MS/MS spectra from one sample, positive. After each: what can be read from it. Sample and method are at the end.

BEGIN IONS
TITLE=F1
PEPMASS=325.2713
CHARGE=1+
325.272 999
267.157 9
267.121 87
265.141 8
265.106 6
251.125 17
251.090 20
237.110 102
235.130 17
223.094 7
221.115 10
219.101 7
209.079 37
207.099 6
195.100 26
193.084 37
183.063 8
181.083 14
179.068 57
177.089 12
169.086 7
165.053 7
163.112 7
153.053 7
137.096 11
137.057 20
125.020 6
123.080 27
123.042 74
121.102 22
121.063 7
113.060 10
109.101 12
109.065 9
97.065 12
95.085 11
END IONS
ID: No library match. No confident formula. By mass alone: 123.080 C8H11O+, 121.102 C9H13+, 113.060 C6H9O2+, 109.101 C8H13+, 109.065 C7H9O+, 97.065 C6H9O+, 95.085 C7H11+. RT 11.4 min.

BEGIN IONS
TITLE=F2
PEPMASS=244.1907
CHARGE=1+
244.188 69 precursor
227.164 64 C13H23O3+ loss of NH3
226.180 195 C13H24NO2+ loss of H2O
209.154 97 C13H21O2+ loss of H2O + NH3
209.117 59
203.030 95
198.185 84 C12H24NO+ loss of CH2O2
181.159 659 C12H21O+ loss of CH5NO2
180.175 59 C12H22N+ loss of CH2O2 + H2O
169.086 94
167.107 192 C10H15O2+ loss of C3H11NO
163.148 783 C12H19+ loss of CH7NO3
149.096 65 C10H13O+ loss of C3H13NO2
139.112 56 C9H15O+ loss of C4H11NO2
135.117 106 C10H15+ loss of C3H11NO3
133.101 61 C10H13+ loss of C3H13NO3
125.096 88 C8H13O+ loss of C5H13NO2
123.117 63 C9H15+ loss of C4H11NO3
123.081 147 C8H11O+ loss of C5H15NO2
121.101 388 C9H13+ loss of C4H13NO3
111.117 78 C8H15+ loss of C5H11NO3
111.080 177 C7H11O+ loss of C6H15NO2
109.101 72 C8H13+ loss of C5H13NO3
107.967 999
107.086 311 C8H11+ loss of C5H15NO3
99.080 75 C6H11O+ loss of C7H15NO2
97.101 455 C7H13+ loss of C6H13NO3
97.065 123 C6H9O+ loss of C7H17NO2
95.086 333 C7H11+ loss of C6H15NO3
93.070 181 C7H9+ loss of C6H17NO3
91.054 67 C7H7+ loss of C6H19NO3
90.977 389
85.065 82 C5H9O+ loss of C8H17NO2
83.086 513 C6H11+ loss of C7H15NO3
81.070 523 C6H9+ loss of C7H17NO3
79.054 89 C6H7+ loss of C7H19NO3
END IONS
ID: Likely formula C13H25NO3 ([M+H]+, ion C13H26NO3+). (p = 0.92). RT 11.4 min.
Chance of each structure for C13H25NO3 [M+H]+: 13-amino-13-oxotridecanoic acid, NC(=O)CCCCCCCCCCCC(=O)O (in silico), p=0.12; other, p=0.88

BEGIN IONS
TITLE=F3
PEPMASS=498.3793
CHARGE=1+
498.382 92 precursor
312.254 165 C18H34NO3+ loss of C10H18O3
311.259 160 C19H35O3+ loss of C9H17NO3
280.228 162 C17H30NO2+
279.233 133 C18H31O2+
261.222 72 C18H29O+
243.210 69 C18H27+
233.227 154 C17H29+
226.952 189
189.112 133 C9H17O4+
188.128 299 C9H18NO3+
186.149 65 C10H20NO2+
183.138 79 C11H19O2+
174.113 369 C8H16NO3+
172.133 263 C9H18NO2+
158.964 157
156.102 579 C8H14NO2+
149.133 73 C11H17+
142.159 999 C9H20N+
141.128 50 C9H17O+
140.107 94 C8H14NO+
139.076 278 C8H11O2+
138.091 64 C8H12NO+
135.117 115 C10H15+
128.107 53 C7H14NO+
123.117 58 C9H15+
123.081 47 C8H11O+
121.101 120 C9H13+
111.080 128 C7H11O+
109.101 105 C8H13+
107.086 80 C8H11+
95.086 153 C7H11+
93.070 70 C7H9+
90.977 176
83.086 142 C6H11+
81.070 107 C6H9+
END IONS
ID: Likely formula C28H51NO6 ([M+H]+, ion C28H52NO6+). Class: Fatty Acyls. (p = 0.86). RT 10.7 min.

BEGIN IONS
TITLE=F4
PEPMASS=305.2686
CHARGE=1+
287.201 44
273.185 83
247.095 108
231.174 65
213.240 51
191.069 44
151.097 306 C6H15O4+ loss of C11H22
147.117 42 C11H15+ loss of C6H22O4
137.096 42 C9H13O+ loss of C8H24O3
133.101 49 C10H13+ loss of C7H24O4
133.086 162
123.117 52 C9H15+ loss of C8H22O4
123.080 54 C8H11O+ loss of C9H26O3
121.101 49 C9H13+ loss of C8H24O4
119.085 66 C9H11+ loss of C8H26O4
117.055 46 C5H9O3+ loss of C12H28O
109.101 56 C8H13+ loss of C9H24O4
95.086 86 C7H11+
91.054 99 C7H7+
90.977 49
89.060 999
85.101 312 C6H13+
83.086 44 C6H11+
81.070 47 C6H9+
END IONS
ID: Tentatively 2-[2-(2-undecoxyethoxy)ethoxy]ethanol, CCCCCCCCCCCOCCOCCOCCO or a related isomer (C17H36O4, [M+H]+). Class: Organooxygen compounds. (p = 0.65). RT 10.6 min.
Chance of each structure for C17H36O4 [M+H]+: 2-[2-(2-undecoxyethoxy)ethoxy]ethanol, CCCCCCCCCCCOCCOCCOCCO, p=0.65; 2-[2-[2-(8-methyldecoxy)ethoxy]ethoxy]ethanol, CCC(C)CCCCCCCOCCOCCOCCO, p=0.03; other, p=0.32

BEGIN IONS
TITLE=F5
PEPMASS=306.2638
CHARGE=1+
289.238 95 C16H33O4+ loss of NH3
179.107 75
169.085 46
157.086 45 C8H13O3+ loss of C8H23NO
153.091 61 C9H13O2+ loss of C7H23NO2
135.065 617 C5H11O4+ loss of C11H25N
131.070 61 C6H11O3+ loss of C10H25NO
125.096 41 C8H13O+ loss of C8H23NO3
123.080 151 C8H11O+ loss of C8H25NO3
121.101 48 C9H13+ loss of C7H23NO4
117.055 999 C5H9O3+ loss of C11H27NO
115.075 85 C6H11O2+ loss of C10H25NO2
113.060 320 C6H9O2+ loss of C10H27NO2
111.081 342 C7H11O+ loss of C9H25NO3
109.101 45 C8H13+ loss of C8H23NO4
109.065 91 C7H9O+ loss of C9H27NO3
107.070 677 C4H11O3+ loss of C12H25NO
103.039 462 C4H7O3+
101.060 259 C5H9O2+
99.044 287 C5H7O2+
97.065 310 C6H9O+
95.086 42 C7H11+
95.049 41 C6H7O+
93.070 72 C7H9+
89.060 370
85.101 186 C6H13+
85.065 67 C5H9O+
75.044 43 C3H7O2+
END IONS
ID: Ion formula probably C16H36NO4+. (p = 0.57). RT 11.1 min.

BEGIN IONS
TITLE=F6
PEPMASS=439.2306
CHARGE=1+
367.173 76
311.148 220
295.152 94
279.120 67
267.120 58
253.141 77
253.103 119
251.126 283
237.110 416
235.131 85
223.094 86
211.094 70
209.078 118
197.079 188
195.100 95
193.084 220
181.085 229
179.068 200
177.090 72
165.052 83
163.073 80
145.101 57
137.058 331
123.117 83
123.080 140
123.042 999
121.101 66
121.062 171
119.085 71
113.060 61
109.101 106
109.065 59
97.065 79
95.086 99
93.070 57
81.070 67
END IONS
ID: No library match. No confident formula. By mass alone: 145.101 C11H13+, 123.117 C9H15+, 123.080 C8H11O+, 121.101 C9H13+, 119.085 C9H11+, 113.060 C6H9O2+, 109.101 C8H13+, 109.065 C7H9O+, 97.065 C6H9O+, 95.086 C7H11+, 93.070 C7H9+, 81.070 C6H9+. RT 10.8 min.

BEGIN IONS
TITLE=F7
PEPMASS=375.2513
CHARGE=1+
375.251 999 precursor
343.228 31
334.272 54
317.209 26 C18H30NaO3+ loss of C3H6O
315.232 20 C21H31O2+ loss of H5NaO2
298.188 33
203.105 22 C11H16NaO2+ loss of C10H20O2
197.078 30 C8H14NaO4+ loss of C13H22
187.112 20 C13H15O+ loss of C8H21NaO3
179.105 21
165.092 18 C10H13O2+
161.096 21 C11H13O+
149.096 18 C10H13O+
147.117 22 C11H15+
137.096 29 C9H13O+
135.117 27 C10H15+
135.080 21 C9H11O+
133.101 24 C10H13+
123.117 41 C9H15+
123.080 53 C8H11O+
123.042 45 C5H8NaO2+
121.101 31 C9H13+
115.076 34 C6H11O2+
113.060 24 C6H9O2+
111.081 19 C7H11O+
109.101 63 C8H13+
107.086 24 C8H11+
105.070 27 C8H9+
99.044 25 C5H7O2+
97.065 49 C6H9O+
96.089 21
95.086 55 C7H11+
93.070 20 C7H9+
91.054 21 C7H7+
83.050 21 C5H7O+
81.070 32 C6H9+
END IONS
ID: Likely formula C21H36O4 ([M+Na]+, ion C21H36NaO4+). Another ion of the same compound would help confirm this. (p = 0.72). RT 10.8 min.

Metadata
Source given for the study: environmental samples
Mass spectrometer: Q Exactive
Material: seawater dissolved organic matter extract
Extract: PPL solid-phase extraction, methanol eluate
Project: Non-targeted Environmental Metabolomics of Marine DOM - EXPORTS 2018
